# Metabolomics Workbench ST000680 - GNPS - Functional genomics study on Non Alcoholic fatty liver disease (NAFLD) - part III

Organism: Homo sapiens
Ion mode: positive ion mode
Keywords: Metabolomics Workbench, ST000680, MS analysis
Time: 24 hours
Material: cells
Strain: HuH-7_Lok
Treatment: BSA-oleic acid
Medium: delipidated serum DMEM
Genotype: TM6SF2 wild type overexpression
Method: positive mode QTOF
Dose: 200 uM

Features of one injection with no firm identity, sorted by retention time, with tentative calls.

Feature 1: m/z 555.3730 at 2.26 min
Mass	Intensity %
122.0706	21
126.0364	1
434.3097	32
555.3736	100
Tentative composition C32H51N4O2S+. Estimated probability 0.68.
Peaks: 555.3736 C32H51N4O2S+ precursor; 434.3097 C26H44NO2S+; 126.0364 C6H8NS+; 122.0706 C6H8N3+
Chance of each structure for C32H51N4O2S [M]+: 11% CCCCCC=CCC=CCCCCCCCCCC(=O)OCCc1sc[n+](Cc2cnc(C)nc2N)c1C (in silico); 4% CCCCCC=CCC=CCCCCCCCCCC(=O)Nc1nc(C)ncc1C[n+]1csc(CCO)c1C (in silico); 85% other

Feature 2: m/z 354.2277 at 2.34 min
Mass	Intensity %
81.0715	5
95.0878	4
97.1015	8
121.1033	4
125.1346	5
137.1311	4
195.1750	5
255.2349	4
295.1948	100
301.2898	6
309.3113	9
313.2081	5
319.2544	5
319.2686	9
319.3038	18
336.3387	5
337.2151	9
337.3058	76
Tentative composition C19H32NO5+. This spectrum alone may not be enough to confirm it.

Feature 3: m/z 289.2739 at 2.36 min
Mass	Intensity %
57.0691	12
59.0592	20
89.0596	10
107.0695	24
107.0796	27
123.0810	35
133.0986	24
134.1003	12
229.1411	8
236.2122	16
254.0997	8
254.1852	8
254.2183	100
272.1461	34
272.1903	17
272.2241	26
Tentative composition C17H37O3+. This ion alone may not settle the call.

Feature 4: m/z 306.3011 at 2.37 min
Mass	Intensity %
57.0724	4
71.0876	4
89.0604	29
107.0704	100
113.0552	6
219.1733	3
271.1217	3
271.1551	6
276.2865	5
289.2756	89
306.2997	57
Fragments with one fitting formula: 107.0704 C4H11O3+, 89.0604 C4H9O2+. Often a marker: 89.0604 (polyethylene glycol unit); isomers are possible.

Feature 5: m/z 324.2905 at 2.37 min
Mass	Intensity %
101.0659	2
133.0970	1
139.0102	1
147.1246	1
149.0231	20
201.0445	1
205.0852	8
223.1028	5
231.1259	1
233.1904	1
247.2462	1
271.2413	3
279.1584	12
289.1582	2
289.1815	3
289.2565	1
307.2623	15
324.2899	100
Tentative composition C20H38NO2+. This spectrum alone may not be enough to confirm it.

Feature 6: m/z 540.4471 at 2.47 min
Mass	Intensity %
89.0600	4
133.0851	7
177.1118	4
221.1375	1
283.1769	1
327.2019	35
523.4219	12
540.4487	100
Likely formula C28H58O8 ([M+NH4]+, ion C28H62NO8+). Estimated probability 0.87.
Peaks: 540.4487 C28H62NO8+ precursor; 523.4219 C28H59O8+ loss of NH3; 327.2019 C14H31O8+
Chance of each structure for C28H58O8 [M+NH4]+: 26% CCCCCCCCCCCCCCOCCOCCOCCOCCOCCOCCOCCO; 6% CCCCCCCCCCCCC(C)OCCOCCOCCOCCOCCOCCOCCO (in silico); 68% other

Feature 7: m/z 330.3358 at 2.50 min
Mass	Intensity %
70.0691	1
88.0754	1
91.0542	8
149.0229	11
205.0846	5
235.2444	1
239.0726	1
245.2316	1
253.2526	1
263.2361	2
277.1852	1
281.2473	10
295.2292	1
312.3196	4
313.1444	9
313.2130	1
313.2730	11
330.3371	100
Tentative composition C20H44NO2+.

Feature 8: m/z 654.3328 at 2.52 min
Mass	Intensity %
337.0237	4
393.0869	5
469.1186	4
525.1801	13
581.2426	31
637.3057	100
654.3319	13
Tentatively CC(C)(C)c1ccc(OP2(=O)OCC3(CO2)COP(=O)(Oc2ccc(C(C)(C)C)cc2C(C)(C)C)OC3)c(C(C)(C)C)c1 (C33H50O8P2, [M+NH4]+). Estimated probability 0.63.
Peaks: 654.3319 C33H54NO8P2+ precursor; 637.3057 C33H51O8P2+ loss of NH3; 581.2426 C29H43O8P2+ loss of C4H11N; 525.1801 C25H35O8P2+; 393.0869 C15H23O8P2+; 337.0237 C11H15O8P2+
Chance of each structure for C33H50O8P2 [M+NH4]+: 63% CC(C)(C)c1ccc(OP2(=O)OCC3(CO2)COP(=O)(Oc2ccc(C(C)(C)C)cc2C(C)(C)C)OC3)c(C(C)(C)C)c1; 37% other

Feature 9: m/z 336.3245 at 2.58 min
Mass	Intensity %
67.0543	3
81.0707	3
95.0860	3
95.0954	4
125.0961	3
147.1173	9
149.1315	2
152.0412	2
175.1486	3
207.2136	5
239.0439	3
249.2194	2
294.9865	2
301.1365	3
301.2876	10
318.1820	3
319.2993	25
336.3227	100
Mass differences fit H2O + NH3 to 301.2876. Fragments with one fitting formula: 125.0961 C8H13O+, 95.0860 C7H11+, 67.0543 C5H7+.

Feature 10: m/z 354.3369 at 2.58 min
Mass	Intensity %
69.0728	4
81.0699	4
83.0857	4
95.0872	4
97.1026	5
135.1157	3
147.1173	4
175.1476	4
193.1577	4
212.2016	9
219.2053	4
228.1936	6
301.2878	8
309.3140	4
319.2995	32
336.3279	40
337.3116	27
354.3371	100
The ion is C22H44NO2+. Estimated probability 1.00.
Peaks: 354.3371 C22H44NO2+ precursor; 337.3116 C22H41O2+ loss of NH3; 319.2995 C22H39O+ loss of H2O + NH3; 309.3140 C21H41O+ loss of CH3NO; 301.2878 C22H37+ loss of 2 H2O + NH3; 212.2016 C13H26NO+; 193.1577 C13H21O+; 175.1476 C13H19+; 147.1173 C11H15+; 135.1157 C10H15+; 83.0857 C6H11+; 81.0699 C6H9+

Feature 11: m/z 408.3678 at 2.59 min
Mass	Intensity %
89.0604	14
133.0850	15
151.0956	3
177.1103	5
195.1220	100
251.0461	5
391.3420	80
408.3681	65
[M+NH4]+ of C22H46O5; a weak lead is 2-[2-[2-(2-tetradecoxyethoxy)ethoxy]ethoxy]ethanol, CCCCCCCCCCCCCCOCCOCCOCCOCCO or something close to it. Likely class: Organooxygen compounds. Estimated probability 0.51.
Peaks: 408.3681 C22H50NO5+ precursor; 391.3420 C22H47O5+ loss of NH3; 195.1220 C8H19O5+
Chance of each structure for C22H46O5 [M+NH4]+: 51% 2-[2-[2-(2-tetradecoxyethoxy)ethoxy]ethoxy]ethanol, CCCCCCCCCCCCCCOCCOCCOCCOCCO; 49% other

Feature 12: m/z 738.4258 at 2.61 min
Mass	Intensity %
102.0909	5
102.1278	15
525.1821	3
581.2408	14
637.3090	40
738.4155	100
Fragments with one fitting formula: 102.1278 C6H16N+. Tentative formulas, best first: C35H64NO15+, score 0.36.

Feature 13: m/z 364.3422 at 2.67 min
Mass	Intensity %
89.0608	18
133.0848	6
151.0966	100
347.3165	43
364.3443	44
[M+NH4]+ of C20H42O4; probably 2-[2-(2-tetradecoxyethoxy)ethoxy]ethanol, CCCCCCCCCCCCCCOCCOCCOCCO or a near isomer. Estimated probability 0.72.
Peaks: 364.3443 C20H46NO4+ precursor; 347.3165 C20H43O4+ loss of NH3; 151.0966 C6H15O4+
Chance of each structure for C20H42O4 [M+NH4]+: 72% 2-[2-(2-tetradecoxyethoxy)ethoxy]ethanol, CCCCCCCCCCCCCCOCCOCCOCCO; 28% other

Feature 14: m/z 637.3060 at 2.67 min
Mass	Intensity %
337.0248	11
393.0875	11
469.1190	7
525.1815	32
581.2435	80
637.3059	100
Tentative composition C33H51O8P2+. This ion alone may not settle the call. Estimated probability 0.76.
Peaks: 637.3059 C33H51O8P2+ precursor; 581.2435 C29H43O8P2+ loss of C4H8; 525.1815 C25H35O8P2+; 469.1190 C21H27O8P2+; 393.0875 C15H23O8P2+

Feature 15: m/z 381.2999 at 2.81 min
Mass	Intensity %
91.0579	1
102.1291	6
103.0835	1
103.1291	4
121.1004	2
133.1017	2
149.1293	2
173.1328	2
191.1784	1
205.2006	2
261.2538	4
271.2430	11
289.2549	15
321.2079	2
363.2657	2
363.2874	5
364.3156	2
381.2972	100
Tentative composition C23H41O4+. This scan alone may not settle the call.
